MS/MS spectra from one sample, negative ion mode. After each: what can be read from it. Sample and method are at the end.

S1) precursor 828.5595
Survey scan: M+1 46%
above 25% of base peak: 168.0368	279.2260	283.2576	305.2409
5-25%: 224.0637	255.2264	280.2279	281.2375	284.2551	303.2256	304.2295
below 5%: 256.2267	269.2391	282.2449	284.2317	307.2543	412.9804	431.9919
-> The ion is C45H81NO10P-. What was isolated is the M+2 isotope of that ion. tR 15.2 min. CE 64.

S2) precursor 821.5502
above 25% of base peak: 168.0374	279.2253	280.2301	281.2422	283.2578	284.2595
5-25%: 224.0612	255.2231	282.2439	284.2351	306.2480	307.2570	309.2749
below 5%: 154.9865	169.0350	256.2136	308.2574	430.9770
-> Best ion formula, uncertain: C43H82O12P-. The call may need more than this one scan. tR 15.2 min. CE 63.

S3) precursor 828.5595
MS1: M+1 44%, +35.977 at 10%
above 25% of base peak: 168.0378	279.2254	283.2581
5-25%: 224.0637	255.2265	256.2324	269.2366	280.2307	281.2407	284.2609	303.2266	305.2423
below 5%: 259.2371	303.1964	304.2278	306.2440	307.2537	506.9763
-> Best ion formula, uncertain: C45H81NO10P-. What was isolated is the M+2 isotope of that ion. tR 15.6 min. CE 64.

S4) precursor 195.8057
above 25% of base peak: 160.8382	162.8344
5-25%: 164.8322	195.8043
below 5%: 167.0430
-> Reads as inorganic or metal-containing ion. tR 15.7 min. CE 13.2.

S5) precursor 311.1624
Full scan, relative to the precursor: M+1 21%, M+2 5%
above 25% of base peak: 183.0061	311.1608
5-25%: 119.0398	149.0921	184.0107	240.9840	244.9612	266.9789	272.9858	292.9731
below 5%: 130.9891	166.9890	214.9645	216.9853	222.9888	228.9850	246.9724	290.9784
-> Best ion formula, uncertain: C20H23O3-. tR 16.7 min. CE 22.

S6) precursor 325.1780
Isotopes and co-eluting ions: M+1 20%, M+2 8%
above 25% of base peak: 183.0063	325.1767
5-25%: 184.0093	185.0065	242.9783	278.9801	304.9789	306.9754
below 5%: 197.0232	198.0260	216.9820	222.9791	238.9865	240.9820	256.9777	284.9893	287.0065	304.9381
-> Tentative formulas, best first: C21H25O3-, score 0.15. tR 16.7 min. CE 24.

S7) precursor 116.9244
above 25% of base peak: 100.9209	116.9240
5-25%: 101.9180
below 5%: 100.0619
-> Reads as inorganic or metal-containing ion. This scan alone may not settle the call. tR 16.8 min. CE 7.

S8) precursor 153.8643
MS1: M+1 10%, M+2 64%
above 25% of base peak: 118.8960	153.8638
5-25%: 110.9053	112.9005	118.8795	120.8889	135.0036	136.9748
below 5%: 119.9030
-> Reads as inorganic or metal-containing ion. tR 16.8 min. CE 10.

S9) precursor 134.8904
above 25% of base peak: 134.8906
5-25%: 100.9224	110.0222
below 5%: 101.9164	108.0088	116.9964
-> Reads as inorganic or metal-containing ion. This scan alone may not settle the call. tR 16.8 min. CE 8.

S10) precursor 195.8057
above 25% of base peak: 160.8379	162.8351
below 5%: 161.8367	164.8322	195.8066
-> Reads as inorganic or metal-containing ion. tR 16.9 min. CE 13.2.

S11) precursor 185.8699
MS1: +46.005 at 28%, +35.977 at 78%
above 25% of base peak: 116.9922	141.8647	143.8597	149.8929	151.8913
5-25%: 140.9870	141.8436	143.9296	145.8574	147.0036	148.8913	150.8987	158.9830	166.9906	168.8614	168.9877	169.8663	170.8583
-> Reads as inorganic or metal-containing ion. tR 16.9 min. CE 12.

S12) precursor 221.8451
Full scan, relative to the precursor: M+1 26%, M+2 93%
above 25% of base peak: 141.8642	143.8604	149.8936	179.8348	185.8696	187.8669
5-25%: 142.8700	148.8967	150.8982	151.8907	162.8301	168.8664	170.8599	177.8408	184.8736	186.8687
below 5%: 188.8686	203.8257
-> Reads as inorganic or metal-containing ion. tR 16.9 min. CE 15.

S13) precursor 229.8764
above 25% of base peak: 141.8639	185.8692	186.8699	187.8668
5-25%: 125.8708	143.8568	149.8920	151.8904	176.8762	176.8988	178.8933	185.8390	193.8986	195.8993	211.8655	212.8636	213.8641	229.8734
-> Reads as inorganic or metal-containing ion. tR 17.0 min. CE 16.

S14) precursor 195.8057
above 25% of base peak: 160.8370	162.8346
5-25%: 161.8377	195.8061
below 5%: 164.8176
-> Reads as inorganic or metal-containing ion. tR 17.3 min. CE 13.2.

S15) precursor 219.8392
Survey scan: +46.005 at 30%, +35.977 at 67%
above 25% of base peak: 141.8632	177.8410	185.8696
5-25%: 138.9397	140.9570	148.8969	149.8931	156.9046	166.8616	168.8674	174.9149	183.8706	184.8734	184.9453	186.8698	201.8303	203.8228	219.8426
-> Reads as inorganic or metal-containing ion. tR 17.4 min. CE 15.

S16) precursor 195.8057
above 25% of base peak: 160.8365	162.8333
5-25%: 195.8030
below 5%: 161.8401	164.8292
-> Reads as inorganic or metal-containing ion. tR 18.1 min. CE 13.2.

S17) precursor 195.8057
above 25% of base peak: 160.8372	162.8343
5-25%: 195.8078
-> Reads as inorganic or metal-containing ion. tR 18.9 min. CE 13.2.

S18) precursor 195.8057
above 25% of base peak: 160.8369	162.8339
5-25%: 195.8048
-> Reads as inorganic or metal-containing ion. tR 19.9 min. CE 13.2.

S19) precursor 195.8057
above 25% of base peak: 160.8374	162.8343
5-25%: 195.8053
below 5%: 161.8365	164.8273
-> Reads as inorganic or metal-containing ion. tR 20.7 min. CE 13.2.

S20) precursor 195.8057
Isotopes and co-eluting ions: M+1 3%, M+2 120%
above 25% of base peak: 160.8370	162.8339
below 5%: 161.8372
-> Reads as inorganic or metal-containing ion. tR 21.3 min. CE 13.2.

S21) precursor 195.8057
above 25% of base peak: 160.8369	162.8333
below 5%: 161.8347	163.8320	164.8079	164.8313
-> Reads as inorganic or metal-containing ion. tR 21.7 min. CE 13.2.

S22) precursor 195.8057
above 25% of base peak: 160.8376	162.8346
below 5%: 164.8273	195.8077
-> Reads as inorganic or metal-containing ion. tR 22.3 min. CE 13.2.

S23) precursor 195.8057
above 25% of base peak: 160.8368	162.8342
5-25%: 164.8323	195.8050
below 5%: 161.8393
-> Reads as inorganic or metal-containing ion. tR 22.9 min. CE 13.2.

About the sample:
Organism: Homo sapiens
MS platform: Agilent 6550 QTOF
Study design: Case-control metabolomics of follicular fluid from women undergoing IVF, comparing women with unexplained infertility to controls whose male partners had abnormal semen parameters. Samples were analysed by HILIC and reversed-phase LC-MS/MS in positive and negative modes.
Method: RPLC negative mode
Material: follicular fluid
Sample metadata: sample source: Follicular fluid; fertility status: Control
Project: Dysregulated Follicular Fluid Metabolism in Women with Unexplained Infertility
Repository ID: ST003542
